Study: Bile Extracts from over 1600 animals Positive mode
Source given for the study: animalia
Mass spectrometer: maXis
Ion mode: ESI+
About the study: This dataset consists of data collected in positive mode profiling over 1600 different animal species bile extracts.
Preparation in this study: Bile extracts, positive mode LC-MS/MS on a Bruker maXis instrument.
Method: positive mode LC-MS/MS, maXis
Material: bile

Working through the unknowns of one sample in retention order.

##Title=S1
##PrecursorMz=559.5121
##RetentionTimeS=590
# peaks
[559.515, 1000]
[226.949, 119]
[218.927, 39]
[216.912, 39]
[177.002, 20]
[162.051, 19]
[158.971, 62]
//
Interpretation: Likely inorganic or metal-containing ion.

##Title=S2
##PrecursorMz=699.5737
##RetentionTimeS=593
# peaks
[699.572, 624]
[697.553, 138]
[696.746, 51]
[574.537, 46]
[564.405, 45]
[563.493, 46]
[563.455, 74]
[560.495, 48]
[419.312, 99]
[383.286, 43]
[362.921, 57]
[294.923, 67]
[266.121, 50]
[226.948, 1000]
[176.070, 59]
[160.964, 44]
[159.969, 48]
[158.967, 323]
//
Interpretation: Ion formula probably C44H76NO5+. What was isolated is the M+1 isotope of that ion.

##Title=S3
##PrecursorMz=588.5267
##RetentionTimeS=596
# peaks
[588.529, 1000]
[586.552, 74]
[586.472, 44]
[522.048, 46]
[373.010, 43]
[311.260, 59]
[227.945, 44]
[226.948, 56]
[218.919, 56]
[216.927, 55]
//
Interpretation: Ion formula C36H71NNaO3+; adduct and structure open. Another ion of the same compound would help confirm this.

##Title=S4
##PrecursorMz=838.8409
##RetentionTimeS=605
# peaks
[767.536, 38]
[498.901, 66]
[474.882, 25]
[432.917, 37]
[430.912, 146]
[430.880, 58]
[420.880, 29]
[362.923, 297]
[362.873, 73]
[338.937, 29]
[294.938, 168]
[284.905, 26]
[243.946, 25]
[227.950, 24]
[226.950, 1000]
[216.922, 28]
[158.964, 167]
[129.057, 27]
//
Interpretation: Probably not a sample metabolite as such: salt cluster ion, C12H8O20F6Na11+.

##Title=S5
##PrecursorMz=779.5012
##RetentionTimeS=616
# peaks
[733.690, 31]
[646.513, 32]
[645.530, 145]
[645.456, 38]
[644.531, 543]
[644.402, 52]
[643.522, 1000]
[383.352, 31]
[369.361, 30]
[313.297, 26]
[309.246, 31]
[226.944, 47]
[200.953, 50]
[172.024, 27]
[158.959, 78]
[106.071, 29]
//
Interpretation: Ion formula probably C42H77KO8P+. Another ion of the same compound would help confirm this.

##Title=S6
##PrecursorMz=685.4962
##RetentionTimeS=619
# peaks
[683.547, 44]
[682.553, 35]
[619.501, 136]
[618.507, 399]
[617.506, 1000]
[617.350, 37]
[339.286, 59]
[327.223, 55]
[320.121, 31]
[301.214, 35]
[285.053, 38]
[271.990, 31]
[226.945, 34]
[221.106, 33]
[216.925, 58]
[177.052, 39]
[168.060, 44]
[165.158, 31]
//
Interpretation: Likely inorganic or metal-containing ion. A better scan would help confirm this.

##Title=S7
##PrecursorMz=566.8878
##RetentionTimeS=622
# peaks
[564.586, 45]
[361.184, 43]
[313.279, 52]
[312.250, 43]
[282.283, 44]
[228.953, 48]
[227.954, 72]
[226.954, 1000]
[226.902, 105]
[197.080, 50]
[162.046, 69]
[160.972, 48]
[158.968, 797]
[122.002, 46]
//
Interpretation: Probably not a sample metabolite as such: salt cluster ion, C8O8F12Na5+.

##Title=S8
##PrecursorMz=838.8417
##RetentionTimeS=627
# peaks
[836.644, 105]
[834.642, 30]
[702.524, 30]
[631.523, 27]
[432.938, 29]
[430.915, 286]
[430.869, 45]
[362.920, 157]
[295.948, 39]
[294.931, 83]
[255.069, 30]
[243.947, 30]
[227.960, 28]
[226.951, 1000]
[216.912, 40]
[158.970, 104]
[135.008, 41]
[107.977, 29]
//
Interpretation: Probably not a sample metabolite as such: salt cluster ion, C12H8O20F6Na11+.

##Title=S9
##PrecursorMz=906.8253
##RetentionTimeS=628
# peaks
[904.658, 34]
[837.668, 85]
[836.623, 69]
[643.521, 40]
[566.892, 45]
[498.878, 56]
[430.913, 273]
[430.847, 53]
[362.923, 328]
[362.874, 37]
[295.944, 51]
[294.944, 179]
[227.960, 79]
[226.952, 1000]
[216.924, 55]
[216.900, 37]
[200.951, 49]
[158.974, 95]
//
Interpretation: Probably not a sample metabolite as such: salt cluster ion, C13H13O26Na14+. A better scan would help confirm this.

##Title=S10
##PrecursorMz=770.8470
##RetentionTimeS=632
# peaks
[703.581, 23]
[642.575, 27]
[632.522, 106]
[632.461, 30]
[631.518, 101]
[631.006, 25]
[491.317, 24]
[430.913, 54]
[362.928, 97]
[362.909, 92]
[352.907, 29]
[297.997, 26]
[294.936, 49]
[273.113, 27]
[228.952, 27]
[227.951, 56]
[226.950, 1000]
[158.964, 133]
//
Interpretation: Probably not a sample metabolite as such: salt cluster ion, C11H7O18F6Na10+.

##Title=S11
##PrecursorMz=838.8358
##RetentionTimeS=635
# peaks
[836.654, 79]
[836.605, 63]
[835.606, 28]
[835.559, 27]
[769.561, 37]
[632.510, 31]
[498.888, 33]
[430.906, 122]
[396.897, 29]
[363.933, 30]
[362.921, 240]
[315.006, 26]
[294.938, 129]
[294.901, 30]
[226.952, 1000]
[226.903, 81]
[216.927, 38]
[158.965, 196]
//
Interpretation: Probably not a sample metabolite as such: salt cluster ion, C12H8O20F6Na11+.

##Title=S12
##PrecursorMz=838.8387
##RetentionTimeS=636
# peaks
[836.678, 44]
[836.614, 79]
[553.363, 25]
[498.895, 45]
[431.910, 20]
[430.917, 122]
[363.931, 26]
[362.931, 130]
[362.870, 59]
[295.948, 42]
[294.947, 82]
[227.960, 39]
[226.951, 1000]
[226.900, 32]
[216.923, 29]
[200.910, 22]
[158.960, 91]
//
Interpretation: Probably not a sample metabolite as such: salt cluster ion, C12H8O20F6Na11+.

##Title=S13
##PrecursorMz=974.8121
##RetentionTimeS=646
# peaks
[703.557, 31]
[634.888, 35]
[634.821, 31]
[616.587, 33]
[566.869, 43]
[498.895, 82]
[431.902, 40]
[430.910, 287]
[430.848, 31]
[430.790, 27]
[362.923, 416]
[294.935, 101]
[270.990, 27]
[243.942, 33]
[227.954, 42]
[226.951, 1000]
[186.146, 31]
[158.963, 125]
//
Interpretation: Probably not a sample metabolite as such: salt cluster ion, C14H14O28Na15+.

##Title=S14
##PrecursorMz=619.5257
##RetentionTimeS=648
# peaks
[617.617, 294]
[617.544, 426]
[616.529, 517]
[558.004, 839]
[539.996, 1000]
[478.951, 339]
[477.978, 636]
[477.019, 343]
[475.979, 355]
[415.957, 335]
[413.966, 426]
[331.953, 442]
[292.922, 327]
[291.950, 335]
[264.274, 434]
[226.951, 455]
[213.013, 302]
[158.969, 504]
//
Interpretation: Ion formula probably C39H71O5+. Another ion of the same compound would help confirm this. Much of the strong signal is not assigned to this ion.

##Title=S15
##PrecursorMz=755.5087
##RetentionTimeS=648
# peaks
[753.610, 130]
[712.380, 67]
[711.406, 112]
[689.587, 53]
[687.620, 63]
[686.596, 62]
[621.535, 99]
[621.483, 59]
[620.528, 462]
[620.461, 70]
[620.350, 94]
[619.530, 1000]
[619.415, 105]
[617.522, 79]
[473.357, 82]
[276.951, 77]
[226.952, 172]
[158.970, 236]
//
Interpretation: Ranked ion formulas (unconfirmed): C42H77O7P2+ (68% of fragment height). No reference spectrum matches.

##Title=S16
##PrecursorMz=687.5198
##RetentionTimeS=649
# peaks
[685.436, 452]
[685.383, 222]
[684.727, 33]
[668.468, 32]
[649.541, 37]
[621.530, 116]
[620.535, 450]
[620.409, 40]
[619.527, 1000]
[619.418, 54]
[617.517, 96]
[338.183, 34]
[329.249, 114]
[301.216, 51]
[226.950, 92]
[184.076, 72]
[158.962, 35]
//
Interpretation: Likely inorganic or metal-containing ion.

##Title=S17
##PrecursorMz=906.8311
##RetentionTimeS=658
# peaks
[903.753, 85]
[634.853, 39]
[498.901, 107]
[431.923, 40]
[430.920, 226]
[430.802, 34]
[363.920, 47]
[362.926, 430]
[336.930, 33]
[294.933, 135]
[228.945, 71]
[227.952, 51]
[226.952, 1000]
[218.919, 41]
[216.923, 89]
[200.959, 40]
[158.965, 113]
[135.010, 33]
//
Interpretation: Probably not a sample metabolite as such: salt cluster ion, C13H13O26Na14+. A better scan would help confirm this.

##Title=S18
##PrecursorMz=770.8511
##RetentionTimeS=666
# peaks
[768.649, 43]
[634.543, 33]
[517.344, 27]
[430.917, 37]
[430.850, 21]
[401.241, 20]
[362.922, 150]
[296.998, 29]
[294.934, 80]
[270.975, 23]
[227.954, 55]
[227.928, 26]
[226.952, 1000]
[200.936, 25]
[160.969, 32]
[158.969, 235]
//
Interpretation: Probably not a sample metabolite as such: salt cluster ion, C11H7O18F6Na10+. A better scan would help confirm this.

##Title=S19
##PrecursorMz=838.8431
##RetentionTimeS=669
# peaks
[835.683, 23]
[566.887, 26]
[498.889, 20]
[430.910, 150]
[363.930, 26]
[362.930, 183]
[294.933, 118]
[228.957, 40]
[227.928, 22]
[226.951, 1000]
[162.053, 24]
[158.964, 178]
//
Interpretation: Probably not a sample metabolite as such: salt cluster ion, C12H8O20F6Na11+.

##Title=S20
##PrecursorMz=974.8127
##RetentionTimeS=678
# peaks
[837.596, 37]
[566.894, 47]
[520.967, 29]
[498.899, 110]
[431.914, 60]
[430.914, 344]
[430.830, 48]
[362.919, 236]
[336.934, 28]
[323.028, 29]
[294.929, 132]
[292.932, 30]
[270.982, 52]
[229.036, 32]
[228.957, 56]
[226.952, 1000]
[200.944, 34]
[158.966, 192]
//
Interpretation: Probably not a sample metabolite as such: salt cluster ion, C14H10O24F6Na13+.

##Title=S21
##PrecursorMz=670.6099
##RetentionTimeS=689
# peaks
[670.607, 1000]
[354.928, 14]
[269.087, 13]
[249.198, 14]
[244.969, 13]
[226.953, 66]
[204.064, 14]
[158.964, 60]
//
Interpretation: Likely inorganic or metal-containing ion. A better scan would help confirm this.

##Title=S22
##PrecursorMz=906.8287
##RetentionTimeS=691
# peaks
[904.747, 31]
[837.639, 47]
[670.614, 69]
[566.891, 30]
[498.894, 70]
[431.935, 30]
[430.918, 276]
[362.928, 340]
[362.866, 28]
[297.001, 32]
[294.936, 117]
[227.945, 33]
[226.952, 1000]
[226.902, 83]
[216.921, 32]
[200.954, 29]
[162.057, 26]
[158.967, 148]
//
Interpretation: Probably not a sample metabolite as such: salt cluster ion, C13H13O26Na14+.

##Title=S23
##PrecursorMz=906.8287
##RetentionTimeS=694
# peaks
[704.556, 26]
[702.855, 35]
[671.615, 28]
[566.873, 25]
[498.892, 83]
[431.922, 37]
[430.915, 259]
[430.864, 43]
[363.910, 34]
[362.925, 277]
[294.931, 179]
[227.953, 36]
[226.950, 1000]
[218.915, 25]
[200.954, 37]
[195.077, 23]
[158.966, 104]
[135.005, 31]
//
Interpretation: Probably not a sample metabolite as such: salt cluster ion, C13H13O26Na14+.

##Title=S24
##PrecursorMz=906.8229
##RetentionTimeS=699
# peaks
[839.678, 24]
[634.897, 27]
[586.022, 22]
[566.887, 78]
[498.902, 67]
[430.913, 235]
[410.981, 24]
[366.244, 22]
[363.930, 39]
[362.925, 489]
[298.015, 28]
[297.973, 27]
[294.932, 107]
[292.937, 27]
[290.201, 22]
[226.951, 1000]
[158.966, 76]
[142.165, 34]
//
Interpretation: Probably not a sample metabolite as such: salt cluster ion, C13H13O26Na14+.

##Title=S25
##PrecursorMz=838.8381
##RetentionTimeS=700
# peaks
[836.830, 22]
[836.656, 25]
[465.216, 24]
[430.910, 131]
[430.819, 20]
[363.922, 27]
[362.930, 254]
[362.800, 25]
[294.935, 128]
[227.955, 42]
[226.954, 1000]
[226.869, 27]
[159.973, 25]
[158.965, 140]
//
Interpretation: Probably not a sample metabolite as such: salt cluster ion, C12H8O20F6Na11+.
